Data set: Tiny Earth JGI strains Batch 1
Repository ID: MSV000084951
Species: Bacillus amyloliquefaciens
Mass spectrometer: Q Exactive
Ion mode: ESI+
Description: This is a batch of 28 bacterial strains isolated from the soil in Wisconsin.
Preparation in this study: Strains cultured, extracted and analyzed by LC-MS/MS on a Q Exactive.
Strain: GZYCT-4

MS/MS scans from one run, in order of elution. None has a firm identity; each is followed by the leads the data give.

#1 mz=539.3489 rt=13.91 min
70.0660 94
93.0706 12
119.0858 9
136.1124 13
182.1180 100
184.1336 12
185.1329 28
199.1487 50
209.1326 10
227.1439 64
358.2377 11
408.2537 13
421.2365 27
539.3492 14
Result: Fragments with one fitting formula: 136.1124 C9H14N+, 119.0858 C9H11+, 93.0706 C7H9+. Formula: undetermined. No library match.

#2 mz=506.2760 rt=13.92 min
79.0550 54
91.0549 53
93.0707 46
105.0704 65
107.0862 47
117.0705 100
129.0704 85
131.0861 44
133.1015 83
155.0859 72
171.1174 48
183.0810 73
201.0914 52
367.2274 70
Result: Ion C27H40NO8+, likely [M+NH4]+ of C27H36O8; structure open. Confidence 0.85.
Assigned peaks: m/z 79.0550 C6H7+; m/z 91.0549 C7H7+; m/z 93.0707 C7H9+; m/z 105.0704 C8H9+; m/z 107.0862 C8H11+; m/z 117.0705 C9H9+; m/z 129.0704 C10H9+; m/z 131.0861 C10H11+; m/z 133.1015 C10H13+; m/z 155.0859 C12H11+; m/z 171.1174 C13H15+; m/z 183.0810 C13H11O+; m/z 201.0914 C13H13O2+; m/z 367.2274 C24H31O3+
Structure candidates for C27H36O8 [M+NH4]+, most likely first: 7-o-malonyl macrolactin A, CC1CCCC=CC=CC(O)CC(O)CC=CC=CC(OC(=O)CC(=O)O)CC=CC=CC(=O)O1 21%; other 79%

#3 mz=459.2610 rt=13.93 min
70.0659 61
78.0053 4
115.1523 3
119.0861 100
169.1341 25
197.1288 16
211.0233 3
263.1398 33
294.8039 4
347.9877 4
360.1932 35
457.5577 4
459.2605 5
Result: Fragments with one fitting formula: 169.1341 C9H17N2O+, 119.0861 C9H11+. Formula: undetermined. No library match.

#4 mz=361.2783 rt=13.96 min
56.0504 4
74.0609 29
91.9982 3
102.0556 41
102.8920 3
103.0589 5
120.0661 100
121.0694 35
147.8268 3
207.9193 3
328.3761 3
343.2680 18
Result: Best ion formula, uncertain: C19H38NO5+. The selected precursor is its M+1 isotope peak. Confidence 0.55.

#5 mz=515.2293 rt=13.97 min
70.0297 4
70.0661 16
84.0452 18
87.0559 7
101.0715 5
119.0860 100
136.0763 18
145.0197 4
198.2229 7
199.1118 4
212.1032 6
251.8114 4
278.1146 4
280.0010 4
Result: Fragments with one fitting formula: 136.0763 C8H10NO+, 119.0860 C9H11+, 101.0715 C4H9N2O+, 87.0559 C3H7N2O+, 84.0452 C4H6NO+. Possible markers: 136.0763 (tyrosine immonium), 84.0452 (glutamate or glutamine fragment). Formula: undetermined. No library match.

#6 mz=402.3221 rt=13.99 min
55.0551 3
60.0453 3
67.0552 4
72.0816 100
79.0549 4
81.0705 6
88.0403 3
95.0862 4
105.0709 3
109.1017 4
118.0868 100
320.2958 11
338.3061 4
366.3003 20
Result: Neutral losses: 2 H2O to 366.3003. Fragments with one fitting formula: 118.0868 C5H12NO2+, 81.0705 C6H9+. Formula: undetermined. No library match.

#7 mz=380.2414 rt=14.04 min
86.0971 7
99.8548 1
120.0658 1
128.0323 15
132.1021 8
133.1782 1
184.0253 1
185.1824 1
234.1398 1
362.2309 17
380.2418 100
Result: Ion C19H35NNaO5+, likely [M+Na]+ of C19H35NO5; structure open. Likely class: Carboxylic acids and derivatives. Another ion of the same compound would help confirm this. Confidence 0.83.
Assigned peaks: m/z 86.0971 C5H12N+; m/z 120.0658 C4H10NO3+; m/z 128.0323 C3H7NNaO3+; m/z 132.1021 C6H14NO2+; m/z 362.2309 C19H33NNaO4+; m/z 380.2418 C19H35NNaO5+ precursor

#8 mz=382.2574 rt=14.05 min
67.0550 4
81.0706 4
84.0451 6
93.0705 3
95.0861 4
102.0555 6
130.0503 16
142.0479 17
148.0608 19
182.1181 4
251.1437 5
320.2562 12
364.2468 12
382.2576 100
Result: Ion C19H37NNaO5+, likely [M+Na]+ of C19H37NO5; structure open. Confidence 0.70.
Assigned peaks: m/z 67.0550 C5H7+; m/z 81.0706 C6H9+; m/z 84.0451 C4H6NO+; m/z 93.0705 C7H9+; m/z 95.0861 C7H11+; m/z 102.0555 C4H8NO2+; m/z 130.0503 C5H8NO3+; m/z 142.0479 C4H9NNaO3+; m/z 148.0608 C5H10NO4+; m/z 182.1181 C10H16NO2+; m/z 364.2468 C19H35NNaO4+; m/z 382.2576 C19H37NNaO5+ precursor

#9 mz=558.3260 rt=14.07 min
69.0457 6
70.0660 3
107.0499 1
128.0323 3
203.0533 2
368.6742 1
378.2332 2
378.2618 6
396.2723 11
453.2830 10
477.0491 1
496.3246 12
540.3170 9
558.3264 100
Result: Best ion formula, uncertain: C26H49NNaO10+. Another ion of the same compound would help confirm this. Confidence 0.72.
Assigned peaks: m/z 70.0660 C4H8N+; m/z 107.0499 C7H7O+; m/z 128.0323 C3H7NNaO3+; m/z 203.0533 C6H12NaO6+; m/z 453.2830 C23H42NaO7+; m/z 540.3170 C26H47NNaO9+; m/z 558.3264 C26H49NNaO10+ precursor

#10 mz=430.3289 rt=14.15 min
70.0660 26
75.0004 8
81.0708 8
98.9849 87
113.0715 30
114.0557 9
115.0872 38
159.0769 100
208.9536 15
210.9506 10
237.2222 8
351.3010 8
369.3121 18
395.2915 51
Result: Best ion formula, uncertain: C22H44N3O5+. Confidence 0.89.
Assigned peaks: m/z 70.0660 C4H8N+; m/z 81.0708 C6H9+; m/z 113.0715 C5H9N2O+; m/z 114.0557 C5H8NO2+; m/z 115.0872 C5H11N2O+; m/z 159.0769 C6H11N2O3+; m/z 237.2222 C16H29O+; m/z 351.3010 C21H39N2O2+; m/z 369.3121 C21H41N2O3+; m/z 395.2915 C22H39N2O4+

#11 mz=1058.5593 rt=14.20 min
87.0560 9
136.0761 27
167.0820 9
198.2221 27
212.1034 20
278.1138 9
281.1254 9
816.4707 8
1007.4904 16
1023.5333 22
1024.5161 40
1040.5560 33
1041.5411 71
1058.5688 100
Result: Fragments with one fitting formula: 167.0820 C8H11N2O2+, 136.0761 C8H10NO+, 87.0560 C3H7N2O+. Possible markers: 136.0761 (tyrosine immonium). Formula: undetermined. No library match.

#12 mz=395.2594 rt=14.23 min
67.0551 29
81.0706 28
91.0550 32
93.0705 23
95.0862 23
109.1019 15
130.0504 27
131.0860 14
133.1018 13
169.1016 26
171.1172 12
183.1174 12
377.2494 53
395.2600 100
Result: Best ion formula, uncertain: C26H35O3+. Confidence 0.70.
Assigned peaks: m/z 67.0551 C5H7+; m/z 81.0706 C6H9+; m/z 91.0550 C7H7+; m/z 93.0705 C7H9+; m/z 95.0862 C7H11+; m/z 109.1019 C8H13+; m/z 131.0860 C10H11+; m/z 133.1018 C10H13+; m/z 169.1016 C13H13+; m/z 171.1172 C13H15+; m/z 183.1174 C14H15+; m/z 377.2494 C26H33O2+; m/z 395.2600 C26H35O3+ precursor

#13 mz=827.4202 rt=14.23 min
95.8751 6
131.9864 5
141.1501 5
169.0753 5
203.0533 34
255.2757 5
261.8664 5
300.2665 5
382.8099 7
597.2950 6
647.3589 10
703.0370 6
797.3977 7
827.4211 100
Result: Best ion formula, uncertain: C43H64NaO14+.

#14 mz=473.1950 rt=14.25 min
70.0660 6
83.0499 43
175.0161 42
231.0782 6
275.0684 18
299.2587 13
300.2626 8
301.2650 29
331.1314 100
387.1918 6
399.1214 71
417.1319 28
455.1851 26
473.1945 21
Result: Best ion formula, uncertain: C27H30NaO6+. Confidence 0.73.
Assigned peaks: m/z 83.0499 C5H7O+; m/z 231.0782 C15H12NaO+; m/z 275.0684 C16H12NaO3+; m/z 331.1314 C20H20NaO3+; m/z 399.1214 C23H20NaO5+; m/z 417.1319 C23H22NaO6+; m/z 455.1851 C27H28NaO5+; m/z 473.1945 C27H30NaO6+ precursor

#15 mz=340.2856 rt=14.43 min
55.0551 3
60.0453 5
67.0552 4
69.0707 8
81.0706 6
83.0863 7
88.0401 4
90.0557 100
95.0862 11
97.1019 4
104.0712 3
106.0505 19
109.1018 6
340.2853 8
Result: A weak lead: FA 17:1 amide of alanine, C20H37NO3, [M+H]+. Confidence 0.68.
Assigned peaks: m/z 60.0453 C2H6NO+; m/z 69.0707 C5H9+; m/z 81.0706 C6H9+; m/z 83.0863 C6H11+; m/z 90.0557 C3H8NO2+; m/z 95.0862 C7H11+; m/z 97.1019 C7H13+; m/z 106.0505 C3H8NO3+; m/z 109.1018 C8H13+; m/z 340.2853 C20H38NO3+ precursor

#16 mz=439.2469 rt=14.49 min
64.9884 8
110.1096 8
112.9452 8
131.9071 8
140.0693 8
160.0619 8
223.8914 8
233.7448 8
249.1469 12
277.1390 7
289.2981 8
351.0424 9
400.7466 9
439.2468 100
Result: Best ion formula, uncertain: C25H36NaO5+. Another ion of the same compound would help confirm this.

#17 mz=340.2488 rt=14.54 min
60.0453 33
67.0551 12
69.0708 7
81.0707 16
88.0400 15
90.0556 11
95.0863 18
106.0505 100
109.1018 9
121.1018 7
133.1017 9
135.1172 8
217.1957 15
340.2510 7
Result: Ion C19H34NO4+, likely [M+H]+ of C19H33NO4; structure open. Likely class: Carboxylic acids and derivatives. Confidence 0.79.
Assigned peaks: m/z 60.0453 C2H6NO+; m/z 67.0551 C5H7+; m/z 69.0708 C5H9+; m/z 81.0707 C6H9+; m/z 88.0400 C3H6NO2+; m/z 90.0556 C3H8NO2+; m/z 95.0863 C7H11+; m/z 106.0505 C3H8NO3+; m/z 109.1018 C8H13+; m/z 121.1018 C9H13+; m/z 133.1017 C10H13+; m/z 135.1172 C10H15+; m/z 217.1957 C16H25+; m/z 340.2510 C19H34NO4+ precursor

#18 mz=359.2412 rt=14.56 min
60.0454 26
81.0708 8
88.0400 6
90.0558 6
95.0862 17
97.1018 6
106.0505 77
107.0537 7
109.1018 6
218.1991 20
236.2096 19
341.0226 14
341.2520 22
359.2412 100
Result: Fragments with one fitting formula: 109.1018 C8H13+, 106.0505 C3H8NO3+, 97.1018 C7H13+, 95.0862 C7H11+, 90.0558 C3H8NO2+, 88.0400 C3H6NO2+. Formula: undetermined. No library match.

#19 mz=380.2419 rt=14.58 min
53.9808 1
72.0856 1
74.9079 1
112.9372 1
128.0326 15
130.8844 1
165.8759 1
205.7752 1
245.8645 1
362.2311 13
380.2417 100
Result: Best ion formula, uncertain: C19H35NNaO5+. Confidence 0.74.
Assigned peaks: m/z 128.0326 C3H7NNaO3+; m/z 362.2311 C19H33NNaO4+; m/z 380.2417 C19H35NNaO5+ precursor

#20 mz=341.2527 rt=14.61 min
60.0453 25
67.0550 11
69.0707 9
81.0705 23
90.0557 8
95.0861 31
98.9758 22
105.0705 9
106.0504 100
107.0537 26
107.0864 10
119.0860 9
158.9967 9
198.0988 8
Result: Ion C19H34NO4+, likely [M+H]+ of C19H33NO4; structure open. The selected precursor is its M+1 isotope peak. Confidence 0.75.

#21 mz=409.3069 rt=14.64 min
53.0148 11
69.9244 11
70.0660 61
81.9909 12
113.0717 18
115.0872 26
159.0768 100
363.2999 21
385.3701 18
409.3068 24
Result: Best ion formula, uncertain: C23H41N2O4+. Confidence 0.80.
Assigned peaks: m/z 70.0660 C4H8N+; m/z 113.0717 C5H9N2O+; m/z 115.0872 C5H11N2O+; m/z 159.0768 C6H11N2O3+; m/z 409.3068 C23H41N2O4+ precursor

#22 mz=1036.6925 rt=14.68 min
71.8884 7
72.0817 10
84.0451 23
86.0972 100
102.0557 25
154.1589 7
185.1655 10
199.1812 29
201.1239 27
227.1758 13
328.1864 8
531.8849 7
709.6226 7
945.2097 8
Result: Ion C53H94N7O13+, likely [M+H]+ of C53H93N7O13; structure open. Likely class: Peptidomimetics. Confidence 0.95.
Assigned peaks: m/z 72.0817 C4H10N+; m/z 84.0451 C4H6NO+; m/z 86.0972 C5H12N+; m/z 102.0557 C4H8NO2+; m/z 154.1589 C10H20N+; m/z 185.1655 C10H21N2O+; m/z 199.1812 C11H23N2O+; m/z 201.1239 C9H17N2O3+; m/z 227.1758 C12H23N2O2+; m/z 709.6226 C41H81N4O5+
Structure candidates for C53H93N7O13 [M+H]+, most likely first: Surfactin C, CC(C)CCCCCCCCCC1CC(O)=NC(CCC(=O)O)C(O)=NC(CC(C)C)C(O)=NC(CC(C)C)C(O)=NC(C(C)C)C(O)=NC(CC(=O)O)C(O)=NC(CC(C)C)C(O)=NC(CC(C)C)C(=O)O1 30%; CCCCCCCCCCCCC1CC(=O)NC(CCC(=O)O)C(=O)NC(CC(C)C)C(=O)NC(CC(C)C)C(=O)NC(C(C)C)C(=O)NC(CC(=O)O)C(=O)NC(CC(C)C)C(=O)NC(CC(C)C)C(=O)O1 8%; CCC(C)CCCCCCCCC1CC(O)=NC(CCC(=O)O)C(O)=NC(CC(C)C)C(O)=NC(CC(C)C)C(O)=NC(C(C)C)C(O)=NC(CC(=O)O)C(O)=NC(CC(C)C)C(O)=NC(CC(C)C)C(=O)O1 7%; CCC(C)CCCCCCCCC1CC(=O)NC(CCC(=O)O)C(=O)NC(CC(C)C)C(=O)NC(CC(C)C)C(=O)NC(C(C)C)C(=O)NC(CC(=O)O)C(=O)NC(CC(C)C)C(=O)NC(C(C)CC)C(=O)O1 5%; [Ile7]-surfactin, CCC(C)C1NC(=O)C(CC(C)C)NC(=O)C(CC(=O)O)NC(=O)C(C(C)C)NC(=O)C(CC(C)C)NC(=O)C(CC(C)C)NC(=O)C(CCC(=O)O)NC(=O)CC(CCCCCCCCCC(C)C)OC1=O 4%; other 46%

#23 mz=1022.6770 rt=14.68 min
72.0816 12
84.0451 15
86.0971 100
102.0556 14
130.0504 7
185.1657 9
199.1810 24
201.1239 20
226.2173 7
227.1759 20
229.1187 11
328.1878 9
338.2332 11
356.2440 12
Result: Ion C52H92N7O13+, likely [M+H]+ of C52H91N7O13; structure open. Confidence 0.99.
Assigned peaks: m/z 72.0816 C4H10N+; m/z 84.0451 C4H6NO+; m/z 86.0971 C5H12N+; m/z 102.0556 C4H8NO2+; m/z 130.0504 C5H8NO3+; m/z 185.1657 C10H21N2O+; m/z 199.1810 C11H23N2O+; m/z 201.1239 C9H17N2O3+; m/z 226.2173 C14H28NO+; m/z 227.1759 C12H23N2O2+; m/z 229.1187 C10H17N2O4+; m/z 328.1878 C15H26N3O5+; m/z 338.2332 C19H32NO4+; m/z 356.2440 C19H34NO5+
Structure candidates for C52H91N7O13 [M+H]+, most likely first: Surfactin B, CC(C)CCCCCCCCC1CC(=O)NC(CCC(=O)O)C(=O)NC(CC(C)C)C(=O)NC(CC(C)C)C(=O)NC(C(C)C)C(=O)NC(CC(=O)O)C(=O)NC(CC(C)C)C(=O)NC(CC(C)C)C(=O)O1 30%; CCC(C)CCCCCCCC1CC(=O)NC(CCC(=O)O)C(=O)NC(CC(C)C)C(=O)NC(CC(C)C)C(=O)NC(C(C)C)C(=O)NC(CC(=O)O)C(=O)NC(CC(C)C)C(=O)NC(CC(C)C)C(=O)O1 17%; CCC(C)C1NC(=O)C(CC(C)C)NC(=O)C(CC(=O)O)NC(=O)C(C(C)C)NC(=O)C(CC(C)C)NC(=O)C(CC(C)C)NC(=O)C(CCC(=O)O)NC(=O)CC(CCCCCCCCC(C)C)OC1=O 16%; Surfactin, CCCCCCCCCCCC1CC(=O)NC(CCC(=O)O)C(=O)NC(CC(C)C)C(=O)NC(CC(C)C)C(=O)NC(C(C)C)C(=O)NC(CC(=O)O)C(=O)NC(CC(C)C)C(=O)NC(CC(C)C)C(=O)O1 9%; other 28%

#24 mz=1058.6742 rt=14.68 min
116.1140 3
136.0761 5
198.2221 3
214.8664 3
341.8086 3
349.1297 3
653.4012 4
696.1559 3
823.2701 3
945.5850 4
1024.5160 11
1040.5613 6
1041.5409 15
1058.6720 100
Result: Best ion formula, uncertain: C53H93N7NaO13+.

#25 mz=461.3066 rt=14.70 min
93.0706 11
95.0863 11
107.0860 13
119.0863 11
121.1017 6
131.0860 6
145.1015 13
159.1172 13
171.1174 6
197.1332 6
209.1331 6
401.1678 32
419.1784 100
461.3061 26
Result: Fragments with one fitting formula: 171.1174 C13H15+, 159.1172 C12H15+, 145.1015 C11H13+, 131.0860 C10H11+, 121.1017 C9H13+, 119.0863 C9H11+, 107.0860 C8H11+, 95.0863 C7H11+, 93.0706 C7H9+. Formula: undetermined. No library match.

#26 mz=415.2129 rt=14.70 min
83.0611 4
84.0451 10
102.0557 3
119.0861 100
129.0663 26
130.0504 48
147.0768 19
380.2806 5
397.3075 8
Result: Fragments with one fitting formula: 147.0768 C5H11N2O3+, 130.0504 C5H8NO3+, 129.0663 C5H9N2O2+, 119.0861 C9H11+, 84.0451 C4H6NO+. Formula: undetermined. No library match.

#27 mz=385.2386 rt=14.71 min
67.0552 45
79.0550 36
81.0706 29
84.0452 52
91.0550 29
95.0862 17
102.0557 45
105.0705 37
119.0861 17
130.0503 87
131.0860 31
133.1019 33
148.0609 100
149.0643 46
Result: Ion C24H33O4+, likely [M+H]+ of C24H32O4; structure open. Confidence 0.83.
Assigned peaks: m/z 67.0552 C5H7+; m/z 79.0550 C6H7+; m/z 81.0706 C6H9+; m/z 91.0550 C7H7+; m/z 95.0862 C7H11+; m/z 105.0705 C8H9+; m/z 119.0861 C9H11+; m/z 131.0860 C10H11+; m/z 133.1019 C10H13+
Structure candidates, most likely first: Etynodiol diacetate, C#CC1(OC(C)=O)CCC2C3CCC4=CC(OC(C)=O)CCC4C3CCC21C as [M+H]+ 33%; Resibufogenin, CC12CCC(O)CC1CCC1C2CCC2(C)C(c3ccc(=O)oc3)CC3OC312 as [M+H]+ 18%; 12alpha-hydroxybufalin, CC12CCC(O)CC1CCC1C2CC(O)C2(C)C(c3ccc(=O)oc3)CCC12O as [M+H-H2O]+ 5%; other 44%

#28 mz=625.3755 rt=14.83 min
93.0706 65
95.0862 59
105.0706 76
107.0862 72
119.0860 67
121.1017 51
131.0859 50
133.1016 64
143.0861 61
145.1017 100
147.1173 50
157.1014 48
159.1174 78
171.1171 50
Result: Best ion formula, uncertain: C37H53O8+. Confidence 0.81.
Assigned peaks: m/z 93.0706 C7H9+; m/z 95.0862 C7H11+; m/z 105.0706 C8H9+; m/z 107.0862 C8H11+; m/z 119.0860 C9H11+; m/z 121.1017 C9H13+; m/z 131.0859 C10H11+; m/z 133.1016 C10H13+; m/z 143.0861 C11H11+; m/z 145.1017 C11H13+; m/z 147.1173 C11H15+; m/z 157.1014 C12H13+; m/z 159.1174 C12H15+; m/z 171.1171 C13H15+

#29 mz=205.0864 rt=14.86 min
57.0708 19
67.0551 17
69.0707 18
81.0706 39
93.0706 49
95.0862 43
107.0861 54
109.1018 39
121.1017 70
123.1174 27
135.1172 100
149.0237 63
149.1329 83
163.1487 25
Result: Composition C12H13O3+; not identified further. Likely class: Benzene and substituted derivatives. Confidence 1.00.
Assigned peaks: m/z 57.0708 C4H9+; m/z 67.0551 C5H7+; m/z 69.0707 C5H9+; m/z 81.0706 C6H9+; m/z 93.0706 C7H9+; m/z 107.0861 C8H11+; m/z 121.1017 C9H13+; m/z 149.0237 C8H5O3+
